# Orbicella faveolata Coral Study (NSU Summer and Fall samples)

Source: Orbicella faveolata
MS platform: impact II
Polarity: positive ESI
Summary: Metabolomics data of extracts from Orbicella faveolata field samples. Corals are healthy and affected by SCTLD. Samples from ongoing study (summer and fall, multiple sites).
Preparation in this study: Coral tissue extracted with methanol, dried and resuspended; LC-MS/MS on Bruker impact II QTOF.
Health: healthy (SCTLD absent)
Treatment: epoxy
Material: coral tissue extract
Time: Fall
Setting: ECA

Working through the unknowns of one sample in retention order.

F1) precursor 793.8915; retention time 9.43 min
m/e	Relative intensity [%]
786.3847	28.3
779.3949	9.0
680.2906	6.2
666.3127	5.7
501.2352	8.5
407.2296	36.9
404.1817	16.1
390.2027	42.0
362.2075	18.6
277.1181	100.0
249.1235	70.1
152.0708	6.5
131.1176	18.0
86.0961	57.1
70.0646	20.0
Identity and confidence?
Fragments with one fitting formula: 131.1176 C6H15N2O+, 86.0961 C5H12N+, 70.0646 C4H8N+. Possible markers: 86.0961 (leucine or isoleucine immonium), 70.0646 (proline immonium).

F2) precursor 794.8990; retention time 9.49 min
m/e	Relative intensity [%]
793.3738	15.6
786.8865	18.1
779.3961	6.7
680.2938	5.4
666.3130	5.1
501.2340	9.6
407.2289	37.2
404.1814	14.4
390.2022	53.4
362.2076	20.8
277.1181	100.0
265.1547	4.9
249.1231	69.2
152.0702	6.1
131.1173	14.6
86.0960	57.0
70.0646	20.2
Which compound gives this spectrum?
Fragments with one fitting formula: 152.0702 C8H10NO2+, 131.1173 C6H15N2O+, 86.0960 C5H12N+, 70.0646 C4H8N+. Possible markers: 86.0960 (leucine or isoleucine immonium), 70.0646 (proline immonium).

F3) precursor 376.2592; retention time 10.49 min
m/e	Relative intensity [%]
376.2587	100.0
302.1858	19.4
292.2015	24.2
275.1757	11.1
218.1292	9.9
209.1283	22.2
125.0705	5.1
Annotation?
[M+H]+ of C21H33N3O3; best candidate, uncertain: CC(C)(C)C(=O)Nc1cc(NC(=O)C(C)(C)C)cc(NC(=O)C(C)(C)C)c1. Class: Benzene and substituted derivatives. Confidence 0.68.
Fragment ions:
  125.0705: C6H9N2O+
  209.1283: C11H17N2O2+ loss of C10H17NO
  218.1292: C14H18O2+•
  275.1757: C16H23N2O2+ loss of C5H11NO
  292.2015: C16H26N3O2+ loss of C5H8O
  302.1858: C17H24N3O2+ loss of C4H10O
  376.2587: C21H34N3O3+ (precursor)
Possible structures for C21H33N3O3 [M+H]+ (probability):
  68% CC(C)(C)C(=O)Nc1cc(NC(=O)C(C)(C)C)cc(NC(=O)C(C)(C)C)c1
  32% something else

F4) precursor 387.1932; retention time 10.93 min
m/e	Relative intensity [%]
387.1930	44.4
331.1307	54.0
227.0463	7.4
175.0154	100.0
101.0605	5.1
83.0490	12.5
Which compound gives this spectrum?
Neutral losses: C4H8 to 331.1307. Fragments with one fitting formula: 83.0490 C5H7O+.

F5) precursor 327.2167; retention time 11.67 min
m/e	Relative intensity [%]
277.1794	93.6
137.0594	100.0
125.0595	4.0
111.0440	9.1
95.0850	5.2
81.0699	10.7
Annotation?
Ion formula probably C18H31O5+. Confidence 0.52.
Fragment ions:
  81.0699: C6H9+
  95.0850: C7H11+
  111.0440: C6H7O2+
  125.0595: C7H9O2+
  137.0594: C8H9O2+ loss of C10H22O3
  277.1794: C17H25O3+ loss of CH6O2
Possible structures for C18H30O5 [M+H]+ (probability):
  23% 11-(2-methoxy-3,4-dimethyl-5-oxofuran-2-yl)undecanoic acid, COC1(CCCCCCCCCCC(=O)O)OC(=O)C(C)=C1C
  6% COC(=O)CCCCCCCCCCC1(O)OC(=O)C(C)=C1C
  71% something else

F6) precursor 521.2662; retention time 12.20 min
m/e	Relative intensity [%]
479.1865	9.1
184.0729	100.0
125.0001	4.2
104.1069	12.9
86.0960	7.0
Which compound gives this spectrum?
Fragments with one fitting formula: 104.1069 C5H14NO+, 86.0960 C5H12N+.

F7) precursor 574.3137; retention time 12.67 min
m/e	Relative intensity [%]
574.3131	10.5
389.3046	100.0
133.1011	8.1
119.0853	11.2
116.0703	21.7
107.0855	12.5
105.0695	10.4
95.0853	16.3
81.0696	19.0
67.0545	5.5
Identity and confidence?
A weak lead: LPS 22:4, C28H48NO9P, [M+H]+. Confidence 0.68.
Fragment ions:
  67.0545: C5H7+
  81.0696: C6H9+
  95.0853: C7H11+
  105.0695: C8H9+
  107.0855: C8H11+
  116.0703: C5H10NO2+
  119.0853: C9H11+
  133.1011: C10H13+
  389.3046: C25H41O3+ loss of C3H8NO6P
  574.3131: C28H49NO9P+ (precursor)

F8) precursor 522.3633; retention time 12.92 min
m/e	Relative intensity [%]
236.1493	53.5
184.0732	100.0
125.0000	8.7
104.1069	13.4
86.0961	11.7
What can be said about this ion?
Fragments with one fitting formula: 104.1069 C5H14NO+, 86.0961 C5H12N+.

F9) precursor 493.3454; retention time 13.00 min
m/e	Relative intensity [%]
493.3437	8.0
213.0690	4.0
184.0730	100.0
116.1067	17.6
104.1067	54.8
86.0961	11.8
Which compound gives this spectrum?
Fragments with one fitting formula: 116.1067 C6H14NO+, 104.1067 C5H14NO+, 86.0961 C5H12N+. Possible markers: 104.1067 (choline).

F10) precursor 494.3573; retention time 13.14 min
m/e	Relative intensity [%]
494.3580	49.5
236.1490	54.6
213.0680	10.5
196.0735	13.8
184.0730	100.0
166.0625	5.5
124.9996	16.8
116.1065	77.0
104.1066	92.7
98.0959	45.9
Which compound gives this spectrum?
Ion formula probably C25H53NO6P+. Class: Glycerophospholipids. Confidence 0.81.
Fragment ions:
  98.0959: C6H12N+
  104.1066: C5H14NO+
  116.1065: C6H14NO+
  124.9996: C2H6O4P+
  166.0625: C5H13NO3P+
  184.0730: C5H15NO4P+
  196.0735: C6H15NO4P+
  494.3580: C25H53NO6P+ (precursor)

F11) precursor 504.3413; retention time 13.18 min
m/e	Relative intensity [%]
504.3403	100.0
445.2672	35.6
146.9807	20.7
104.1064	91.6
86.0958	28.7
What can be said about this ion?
A weak lead: LPC O-16:0, C24H52NO6P, [M+Na]+. Confidence 0.64.
Fragment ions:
  86.0958: C5H12N+
  104.1064: C5H14NO+
  146.9807: C2H5NaO4P+
  445.2672: C21H43NaO6P+ loss of C3H9N
  504.3403: C24H52NNaO6P+ (precursor)

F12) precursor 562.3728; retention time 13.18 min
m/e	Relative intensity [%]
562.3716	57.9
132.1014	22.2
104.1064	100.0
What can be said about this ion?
Tentatively LDGCC 22:6, CCC=CCC=CCC=CCC=CCC=CCC=CCCC(=O)OCC(O)COC(OCC[N+](C)(C)C)C(=O)[O-] or a related isomer (C32H51NO7, [M+H]+). Class: Glycerolipids. Confidence 0.67.
Fragment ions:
  104.1064: C5H14NO+
  132.1014: C6H14NO2+
  562.3716: C32H52NO7+ (precursor)
Possible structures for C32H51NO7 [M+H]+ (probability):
  67% LDGCC 22:6, CCC=CCC=CCC=CCC=CCC=CCC=CCCC(=O)OCC(O)COC(OCC[N+](C)(C)C)C(=O)[O-]
  3% CCC=CCC=CCC=CCC=CCC=CCC=CCCC(=O)OC(CO)COC(OCC[N+](C)(C)C)C(=O)[O-] (in silico)
  30% something else

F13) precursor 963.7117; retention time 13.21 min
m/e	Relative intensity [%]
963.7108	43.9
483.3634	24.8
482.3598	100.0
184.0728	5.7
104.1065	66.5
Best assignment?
Ion formula probably C48H105N2O12P2+. Class: Glycerophospholipids. Confidence 0.89.
Fragment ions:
  104.1065: C5H14NO+
  184.0728: C5H15NO4P+
  482.3598: C24H53NO6P+
  963.7108: C48H105N2O12P2+ (precursor)

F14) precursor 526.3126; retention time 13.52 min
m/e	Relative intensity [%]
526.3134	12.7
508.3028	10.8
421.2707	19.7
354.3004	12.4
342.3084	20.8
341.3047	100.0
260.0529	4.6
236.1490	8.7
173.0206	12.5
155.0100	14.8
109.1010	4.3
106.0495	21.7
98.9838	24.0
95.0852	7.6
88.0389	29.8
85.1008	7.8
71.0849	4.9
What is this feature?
A weak lead: LPS 18:0, C24H48NO9P, [M+H]+. Confidence 0.67.
Fragment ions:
  71.0849: C5H11+
  85.1008: C6H13+
  88.0389: C3H6NO2+
  95.0852: C7H11+
  98.9838: H4O4P+
  106.0495: C3H8NO3+
  109.1010: C8H13+
  155.0100: C3H8O5P+
  173.0206: C3H10O6P+
  236.1490: C10H22NO5+
  260.0529: C6H15NO8P+
  341.3047: C21H41O3+ loss of C3H8NO6P
  354.3004: C21H40NO3+ loss of C3H9O6P
  421.2707: C21H42O6P+ loss of C3H7NO3
  508.3028: C24H47NO8P+ loss of H2O
  526.3134: C24H49NO9P+ (precursor)

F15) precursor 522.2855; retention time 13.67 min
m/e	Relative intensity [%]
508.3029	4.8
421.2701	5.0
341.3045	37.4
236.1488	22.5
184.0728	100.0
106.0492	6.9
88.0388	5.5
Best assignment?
Fragments with one fitting formula: 106.0492 C3H8NO3+, 88.0388 C3H6NO2+.

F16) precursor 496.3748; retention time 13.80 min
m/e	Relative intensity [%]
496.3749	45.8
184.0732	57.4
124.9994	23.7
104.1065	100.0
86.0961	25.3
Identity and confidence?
Probably LPC O-17:0, C25H54NO6P, as [M+H]+. Confidence 0.80.
Fragment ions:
  86.0961: C5H12N+
  104.1065: C5H14NO+
  124.9994: C2H6O4P+
  184.0732: C5H15NO4P+
  496.3749: C25H55NO6P+ (precursor)

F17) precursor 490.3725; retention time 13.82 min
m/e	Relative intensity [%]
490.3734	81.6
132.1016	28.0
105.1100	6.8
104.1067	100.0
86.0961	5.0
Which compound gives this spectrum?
[M+H]+ of C26H51NO7; probably LDGCC 16:0, CCCCCCCCCCCCCCCC(=O)OCC(O)COC(OCC[N+](C)(C)C)C(=O)[O-] or a near isomer. Confidence 0.84.
Fragment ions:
  86.0961: C5H12N+
  104.1067: C5H14NO+
  132.1016: C6H14NO2+
  490.3734: C26H52NO7+ (precursor)
Possible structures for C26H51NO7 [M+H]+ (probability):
  84% LDGCC 16:0, CCCCCCCCCCCCCCCC(=O)OCC(O)COC(OCC[N+](C)(C)C)C(=O)[O-]
  16% something else

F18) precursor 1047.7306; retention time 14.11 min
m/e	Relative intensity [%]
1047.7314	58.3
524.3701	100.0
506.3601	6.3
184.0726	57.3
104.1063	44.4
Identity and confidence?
Ion formula C52H109N2O14P2+; adduct and structure open. Class: Glycerophospholipids. Confidence 0.93.
Fragment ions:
  104.1063: C5H14NO+
  184.0726: C5H15NO4P+
  1047.7314: C52H109N2O14P2+ (precursor)

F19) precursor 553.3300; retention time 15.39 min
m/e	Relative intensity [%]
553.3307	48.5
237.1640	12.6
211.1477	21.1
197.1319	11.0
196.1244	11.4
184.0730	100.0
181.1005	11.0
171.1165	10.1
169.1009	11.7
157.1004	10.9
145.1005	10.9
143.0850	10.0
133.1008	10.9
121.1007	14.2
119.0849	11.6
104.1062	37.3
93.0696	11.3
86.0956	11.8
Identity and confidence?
Fragments with one fitting formula: 171.1165 C13H15+, 169.1009 C13H13+, 157.1004 C12H13+, 145.1005 C11H13+, 143.0850 C11H11+, 133.1008 C10H13+, 121.1007 C9H13+, 119.0849 C9H11+, 104.1062 C5H14NO+, 93.0696 C7H9+. Possible markers: 104.1062 (choline).

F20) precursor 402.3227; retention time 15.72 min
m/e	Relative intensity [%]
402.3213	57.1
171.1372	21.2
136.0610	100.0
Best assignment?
Ion C23H40N5O+, likely [M+H]+ of C23H39N5O; structure open. This scan alone may not settle the call. Confidence 0.80.
Fragment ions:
  136.0610: C5H6N5+
  402.3213: C23H40N5O+ (precursor)
Possible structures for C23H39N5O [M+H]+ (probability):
  15% CCCCCCCCCCCCCCCCCC(=O)Nc1ncnc2nc[nH]c12 (in silico)
  85% something else

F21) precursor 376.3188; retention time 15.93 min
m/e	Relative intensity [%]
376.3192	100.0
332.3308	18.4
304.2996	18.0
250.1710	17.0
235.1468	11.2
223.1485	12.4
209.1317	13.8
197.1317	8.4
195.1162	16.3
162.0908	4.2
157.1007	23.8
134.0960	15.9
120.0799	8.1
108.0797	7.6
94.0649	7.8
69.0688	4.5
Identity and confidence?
Ion formula C24H42NO2+; adduct and structure open. This scan alone may not settle the call. Confidence 0.91.
Fragment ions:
  69.0688: C5H9+
  94.0649: C6H8N+
  108.0797: C7H10N+
  120.0799: C8H10N+
  134.0960: C9H12N+
  157.1007: C12H13+
  162.0908: C10H12NO+
  195.1162: C15H15+ loss of C9H27NO2
  197.1317: C15H17+ loss of C9H25NO2
  304.2996: C21H38N+ loss of C3H4O2
  332.3308: C23H42N+ loss of CO2
  376.3192: C24H42NO2+ (precursor)

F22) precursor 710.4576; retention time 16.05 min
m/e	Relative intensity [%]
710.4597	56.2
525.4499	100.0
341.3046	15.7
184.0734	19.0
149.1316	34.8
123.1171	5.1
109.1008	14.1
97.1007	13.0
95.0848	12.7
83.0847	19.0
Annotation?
A weak lead: PS 29:0;O, C35H68NO11P, [M+H]+. Confidence 0.64.
Fragment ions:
  83.0847: C6H11+
  95.0848: C7H11+
  97.1007: C7H13+
  109.1008: C8H13+
  123.1171: C9H15+
  149.1316: C11H17+
  184.0734: C5H15NO4P+
  341.3046: C21H41O3+
  525.4499: C32H61O5+ loss of C3H8NO6P
  710.4597: C35H69NO11P+ (precursor)

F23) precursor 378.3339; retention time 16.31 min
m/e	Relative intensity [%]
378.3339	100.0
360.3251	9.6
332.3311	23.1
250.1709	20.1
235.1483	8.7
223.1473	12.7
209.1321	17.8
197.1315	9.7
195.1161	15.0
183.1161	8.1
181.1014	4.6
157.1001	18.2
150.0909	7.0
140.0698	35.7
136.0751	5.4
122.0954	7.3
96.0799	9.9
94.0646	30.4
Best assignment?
Fragments with one fitting formula: 150.0909 C9H12NO+, 140.0698 C7H10NO2+, 136.0751 C8H10NO+, 94.0646 C6H8N+. Possible markers: 136.0751 (tyrosine immonium).

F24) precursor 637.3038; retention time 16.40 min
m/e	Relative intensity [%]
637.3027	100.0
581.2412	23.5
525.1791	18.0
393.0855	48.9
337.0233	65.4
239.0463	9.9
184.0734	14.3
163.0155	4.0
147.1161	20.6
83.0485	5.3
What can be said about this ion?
[M+H]+ of C33H50O8P2; best candidate, uncertain: CC(C)(C)c1ccc(OP2(=O)OCC3(CO2)COP(=O)(Oc2ccc(C(C)(C)C)cc2C(C)(C)C)OC3)c(C(C)(C)C)c1. Confidence 0.63.
Fragment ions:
  83.0485: C5H7O+
  147.1161: C11H15+
  163.0155: C5H8O4P+
  184.0734: C9H12O4+•
  239.0463: C11H12O4P+
  337.0233: C11H15O8P2+
  393.0855: C15H23O8P2+
  525.1791: C25H35O8P2+ loss of C8H16
  581.2412: C29H43O8P2+ loss of C4H8
  637.3027: C33H51O8P2+ (precursor)
Possible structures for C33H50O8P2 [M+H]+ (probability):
  63% CC(C)(C)c1ccc(OP2(=O)OCC3(CO2)COP(=O)(Oc2ccc(C(C)(C)C)cc2C(C)(C)C)OC3)c(C(C)(C)C)c1
  37% something else

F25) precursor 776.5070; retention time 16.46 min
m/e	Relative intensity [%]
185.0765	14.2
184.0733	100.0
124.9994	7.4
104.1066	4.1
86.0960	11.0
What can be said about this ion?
Ion formula probably C40H75NO11P+. Class: Glycerophospholipids. Confidence 0.64.
Fragment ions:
  86.0960: C5H12N+
  104.1066: C5H14NO+
  124.9994: C2H6O4P+
  184.0733: C5H15NO4P+
Possible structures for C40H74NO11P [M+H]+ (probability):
  7% CCCCCCCCCCCCCC(=O)OCC(COP(=O)([O-])OCC[N+](C)(C)C)OC(=O)CC=CCC1C(O)CC(O)C1C=CC(O)CCCCC
  5% CCCCCCCCCCCCCC(=O)OC(COC(=O)CC=CCC1C(O)CC(O)C1C=CC(O)CCCCC)COP(=O)([O-])OCC[N+](C)(C)C
  88% something else
